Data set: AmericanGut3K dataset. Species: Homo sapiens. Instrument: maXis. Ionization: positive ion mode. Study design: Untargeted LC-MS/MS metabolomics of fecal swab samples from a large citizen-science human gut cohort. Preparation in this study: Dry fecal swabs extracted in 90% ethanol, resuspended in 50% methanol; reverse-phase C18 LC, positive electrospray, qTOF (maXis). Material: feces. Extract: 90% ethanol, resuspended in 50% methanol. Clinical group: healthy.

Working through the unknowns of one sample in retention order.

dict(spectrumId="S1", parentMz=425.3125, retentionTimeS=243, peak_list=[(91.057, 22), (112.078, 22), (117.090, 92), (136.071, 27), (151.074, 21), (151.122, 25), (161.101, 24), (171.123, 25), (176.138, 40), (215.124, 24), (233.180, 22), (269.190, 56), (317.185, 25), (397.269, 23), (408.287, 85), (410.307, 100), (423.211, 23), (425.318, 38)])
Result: Tentative composition C21H45O8+. A better scan would help confirm this. Some main peaks are unassigned, so the spectrum may be mixed.

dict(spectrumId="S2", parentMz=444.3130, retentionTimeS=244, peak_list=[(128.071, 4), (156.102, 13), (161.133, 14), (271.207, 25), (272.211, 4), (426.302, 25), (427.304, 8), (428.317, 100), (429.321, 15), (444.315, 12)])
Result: Precursor loses H2O to 426.302. Composition C27H42NO4+; not identified further. A better scan would help confirm this.

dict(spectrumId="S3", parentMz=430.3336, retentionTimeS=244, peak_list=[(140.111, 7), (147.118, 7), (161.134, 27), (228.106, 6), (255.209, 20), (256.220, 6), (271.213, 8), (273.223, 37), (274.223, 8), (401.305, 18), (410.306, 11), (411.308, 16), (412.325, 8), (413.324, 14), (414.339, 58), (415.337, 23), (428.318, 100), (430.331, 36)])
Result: Tentative composition C27H44NO3+. A better scan would help confirm this.

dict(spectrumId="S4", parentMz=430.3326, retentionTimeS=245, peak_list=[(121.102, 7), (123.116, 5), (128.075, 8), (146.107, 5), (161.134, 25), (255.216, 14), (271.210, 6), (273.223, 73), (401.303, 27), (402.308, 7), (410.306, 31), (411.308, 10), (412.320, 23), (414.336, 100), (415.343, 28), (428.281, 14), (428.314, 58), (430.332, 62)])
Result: Precursor loses H2O to 412.320. Main product ions: 412.320 C27H42NO2+, 401.303 C26H41O3+. Tentative composition C27H44NO3+. May be an in-source fragment.

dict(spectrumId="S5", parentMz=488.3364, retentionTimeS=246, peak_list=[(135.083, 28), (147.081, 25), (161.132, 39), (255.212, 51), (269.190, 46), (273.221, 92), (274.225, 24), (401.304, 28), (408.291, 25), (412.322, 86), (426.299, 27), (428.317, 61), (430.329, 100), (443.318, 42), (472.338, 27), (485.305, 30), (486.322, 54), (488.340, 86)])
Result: Fragment formulas: 430.329 C27H44NO3+, 412.322 C27H42NO2+, 273.221 C19H29O+. Tentative composition C29H46NO5+. Class: Steroids and steroid derivatives.

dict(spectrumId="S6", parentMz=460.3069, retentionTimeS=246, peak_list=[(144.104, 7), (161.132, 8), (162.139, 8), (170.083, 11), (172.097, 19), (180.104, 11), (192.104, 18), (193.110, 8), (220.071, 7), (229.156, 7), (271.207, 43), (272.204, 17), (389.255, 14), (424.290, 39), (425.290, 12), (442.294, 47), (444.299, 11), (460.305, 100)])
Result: Precursor loses H2O to 442.294. Tentative composition C27H42NO5+.

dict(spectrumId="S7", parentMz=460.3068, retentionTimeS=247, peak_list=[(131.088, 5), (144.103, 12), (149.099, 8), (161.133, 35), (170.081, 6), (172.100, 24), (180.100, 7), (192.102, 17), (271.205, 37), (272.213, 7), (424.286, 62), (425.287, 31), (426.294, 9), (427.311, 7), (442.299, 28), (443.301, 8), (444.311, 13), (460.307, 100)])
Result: Precursor loses 2 H2O to 424.286. Fragment formulas: 424.286 C27H38NO3+, 271.205 C19H27O+. Tentative composition C27H42NO5+.

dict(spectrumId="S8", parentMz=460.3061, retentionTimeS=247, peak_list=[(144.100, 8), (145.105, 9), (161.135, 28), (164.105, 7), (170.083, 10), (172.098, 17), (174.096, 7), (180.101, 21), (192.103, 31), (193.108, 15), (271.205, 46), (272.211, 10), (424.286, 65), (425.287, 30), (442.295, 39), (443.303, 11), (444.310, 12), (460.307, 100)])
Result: Precursor loses H2O to 442.295, 2 H2O to 424.286. Tentative composition C27H42NO5+. A better scan would help confirm this.

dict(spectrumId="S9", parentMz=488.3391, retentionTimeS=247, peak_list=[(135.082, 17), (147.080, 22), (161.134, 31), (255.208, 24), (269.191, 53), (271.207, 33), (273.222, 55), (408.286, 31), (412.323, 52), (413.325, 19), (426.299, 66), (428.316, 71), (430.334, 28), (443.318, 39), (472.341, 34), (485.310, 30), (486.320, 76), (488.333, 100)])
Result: Precursor loses CH3NO to 443.318, C2H4O2 to 428.316. Assigned ions: 428.316 C27H42NO3+, 426.299 C27H40NO3+. C29H46NO5+; most likely C29H45NO5 as [M+H]+. No structure assigned.

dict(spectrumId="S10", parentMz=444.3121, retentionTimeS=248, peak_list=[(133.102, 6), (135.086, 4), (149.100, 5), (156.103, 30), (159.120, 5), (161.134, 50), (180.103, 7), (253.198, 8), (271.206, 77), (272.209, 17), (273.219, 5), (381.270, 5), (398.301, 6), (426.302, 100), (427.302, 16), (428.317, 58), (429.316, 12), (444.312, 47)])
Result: Precursor loses H2O to 426.302. Tentative composition C27H42NO4+. May be an in-source fragment.

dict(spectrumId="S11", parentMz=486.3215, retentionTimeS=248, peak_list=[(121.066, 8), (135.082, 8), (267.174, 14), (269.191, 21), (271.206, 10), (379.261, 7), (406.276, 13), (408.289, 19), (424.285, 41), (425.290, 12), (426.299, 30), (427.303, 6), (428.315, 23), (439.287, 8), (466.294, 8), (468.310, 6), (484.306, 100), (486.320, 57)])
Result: Precursor loses C2H4O2 to 426.299. Peaks explained: 428.315 C27H42NO3+, 426.299 C27H40NO3+, 424.285 C27H38NO3+, 408.289 C27H38NO2+, 269.191 C19H25O+, 267.174 C19H23O+. C29H44NO5+; most likely C29H43NO5 as [M+H]+. No structure assigned.

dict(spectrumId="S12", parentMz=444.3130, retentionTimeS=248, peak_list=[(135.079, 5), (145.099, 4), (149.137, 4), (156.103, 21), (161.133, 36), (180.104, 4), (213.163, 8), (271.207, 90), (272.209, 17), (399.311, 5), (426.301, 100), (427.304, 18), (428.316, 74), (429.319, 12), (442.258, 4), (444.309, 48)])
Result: Precursor loses H2O to 426.301. C27H42NO4+; most likely C27H41NO4 as [M+H]+. No structure assigned.
Possible structures for C27H41NO4 [M+H]+ (probability): CC1C2C(CC3C4CCC5CC(=O)CCC5(C)C4CCC32C)OC12CCC(C(=O)O)CN2 (in silico), p=0.10; none of these, p=0.90

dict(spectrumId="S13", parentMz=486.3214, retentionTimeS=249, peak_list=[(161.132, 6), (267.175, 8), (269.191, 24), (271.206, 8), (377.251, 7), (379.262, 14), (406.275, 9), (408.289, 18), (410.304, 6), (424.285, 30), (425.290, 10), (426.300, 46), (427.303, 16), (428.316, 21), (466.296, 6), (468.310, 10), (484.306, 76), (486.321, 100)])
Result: Precursor loses H2O to 468.310, C2H4O2 to 426.300. Fragment formulas: 426.300 C27H40NO3+, 424.285 C27H38NO3+, 269.191 C19H25O+. Tentative composition C29H44NO5+. Class: Steroids and steroid derivatives.

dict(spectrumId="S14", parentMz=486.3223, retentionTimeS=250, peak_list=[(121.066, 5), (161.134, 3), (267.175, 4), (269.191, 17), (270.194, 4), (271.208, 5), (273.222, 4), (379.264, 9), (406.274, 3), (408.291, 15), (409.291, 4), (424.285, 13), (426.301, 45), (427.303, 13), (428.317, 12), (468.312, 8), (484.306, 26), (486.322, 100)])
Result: Precursor loses H2O to 468.312, C2H4O2 to 426.301. Assigned ions: 426.301 C27H40NO3+, 408.291 C27H38NO2+, 269.191 C19H25O+. C29H44NO5+; most likely C29H43NO5 as [M+H]+. No structure assigned.

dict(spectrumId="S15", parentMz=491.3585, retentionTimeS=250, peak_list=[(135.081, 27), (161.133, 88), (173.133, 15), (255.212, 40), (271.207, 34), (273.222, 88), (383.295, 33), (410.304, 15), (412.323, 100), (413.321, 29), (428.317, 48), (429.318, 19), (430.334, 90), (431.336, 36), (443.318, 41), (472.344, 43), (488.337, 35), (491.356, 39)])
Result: Tentative composition C29H48NO5+. What was isolated is the M+1 isotope of that ion.

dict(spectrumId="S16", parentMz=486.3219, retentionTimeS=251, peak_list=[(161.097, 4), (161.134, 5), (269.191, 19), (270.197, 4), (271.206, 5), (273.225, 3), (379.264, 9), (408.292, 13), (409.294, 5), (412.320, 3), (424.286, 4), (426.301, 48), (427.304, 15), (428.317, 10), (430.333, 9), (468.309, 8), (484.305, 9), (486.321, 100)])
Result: Precursor loses H2O to 468.309, C2H4O2 to 426.301. Assigned ions: 428.317 C27H42NO3+, 426.301 C27H40NO3+. C29H44NO5+; most likely C29H43NO5 as [M+H]+. No structure assigned.

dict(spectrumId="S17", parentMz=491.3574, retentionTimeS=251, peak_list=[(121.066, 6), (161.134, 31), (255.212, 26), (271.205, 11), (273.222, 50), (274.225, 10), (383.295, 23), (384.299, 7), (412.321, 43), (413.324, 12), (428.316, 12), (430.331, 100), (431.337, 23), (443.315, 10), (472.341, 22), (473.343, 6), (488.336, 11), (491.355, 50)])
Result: C29H48NO5+; most likely C29H47NO5 as [M+H]+. No structure assigned. What was isolated is the M+1 isotope of that ion.

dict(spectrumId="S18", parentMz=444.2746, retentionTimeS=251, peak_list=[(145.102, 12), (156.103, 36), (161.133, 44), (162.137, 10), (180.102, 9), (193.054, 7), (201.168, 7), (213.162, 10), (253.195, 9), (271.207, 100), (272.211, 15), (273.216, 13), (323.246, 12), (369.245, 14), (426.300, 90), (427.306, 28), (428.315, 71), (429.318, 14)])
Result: Peaks explained: 253.195 C19H25+, 180.102 C10H14NO2+, 156.103 C8H14NO2+. Tentative composition C26H38NO5+.

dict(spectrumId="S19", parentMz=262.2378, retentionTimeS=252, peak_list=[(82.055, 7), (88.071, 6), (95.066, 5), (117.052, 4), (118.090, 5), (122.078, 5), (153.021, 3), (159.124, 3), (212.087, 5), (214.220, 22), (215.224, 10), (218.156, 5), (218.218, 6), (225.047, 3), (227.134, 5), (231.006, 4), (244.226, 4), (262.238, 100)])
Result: Precursor loses H2O to 244.226. Tentative composition C14H32NO3+. A better scan would help confirm this.

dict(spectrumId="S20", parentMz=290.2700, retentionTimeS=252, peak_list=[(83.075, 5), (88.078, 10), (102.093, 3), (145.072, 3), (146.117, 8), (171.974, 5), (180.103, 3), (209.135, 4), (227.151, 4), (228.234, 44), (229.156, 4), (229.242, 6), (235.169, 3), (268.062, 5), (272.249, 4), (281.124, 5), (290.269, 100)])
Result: Tentative composition C16H36NO3+. A better scan would help confirm this.

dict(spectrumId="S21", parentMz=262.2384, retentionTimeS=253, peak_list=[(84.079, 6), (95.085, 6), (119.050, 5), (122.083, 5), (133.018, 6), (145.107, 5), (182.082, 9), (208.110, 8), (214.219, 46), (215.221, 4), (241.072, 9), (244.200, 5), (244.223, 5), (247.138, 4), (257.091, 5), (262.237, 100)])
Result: Tentative composition C14H32NO3+. A better scan would help confirm this.

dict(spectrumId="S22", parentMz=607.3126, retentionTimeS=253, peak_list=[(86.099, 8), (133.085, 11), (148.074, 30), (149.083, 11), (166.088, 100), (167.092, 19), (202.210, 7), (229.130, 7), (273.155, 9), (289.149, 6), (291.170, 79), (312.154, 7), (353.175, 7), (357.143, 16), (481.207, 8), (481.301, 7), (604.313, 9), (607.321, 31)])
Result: Tentative composition C33H43N4O7+. A better scan would help confirm this.

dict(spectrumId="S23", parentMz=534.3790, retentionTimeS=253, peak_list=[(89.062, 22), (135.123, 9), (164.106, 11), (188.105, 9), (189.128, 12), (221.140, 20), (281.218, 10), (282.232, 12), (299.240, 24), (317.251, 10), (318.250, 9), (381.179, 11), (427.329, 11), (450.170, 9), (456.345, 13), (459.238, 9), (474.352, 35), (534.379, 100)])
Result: Tentative composition C31H52NO6+.

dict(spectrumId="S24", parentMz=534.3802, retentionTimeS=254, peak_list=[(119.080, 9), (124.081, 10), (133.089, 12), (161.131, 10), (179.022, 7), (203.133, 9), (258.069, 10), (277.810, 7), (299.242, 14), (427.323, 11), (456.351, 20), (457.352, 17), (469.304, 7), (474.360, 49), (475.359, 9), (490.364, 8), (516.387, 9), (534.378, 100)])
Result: Precursor loses C2H4O2 to 474.360. Tentative composition C31H52NO6+. A better scan would help confirm this.

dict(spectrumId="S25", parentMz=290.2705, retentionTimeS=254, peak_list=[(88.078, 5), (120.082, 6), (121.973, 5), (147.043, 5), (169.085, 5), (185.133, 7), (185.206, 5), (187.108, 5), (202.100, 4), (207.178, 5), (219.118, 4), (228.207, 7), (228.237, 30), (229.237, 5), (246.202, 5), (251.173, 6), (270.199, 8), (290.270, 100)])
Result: Tentative composition C16H36NO3+. A better scan would help confirm this.
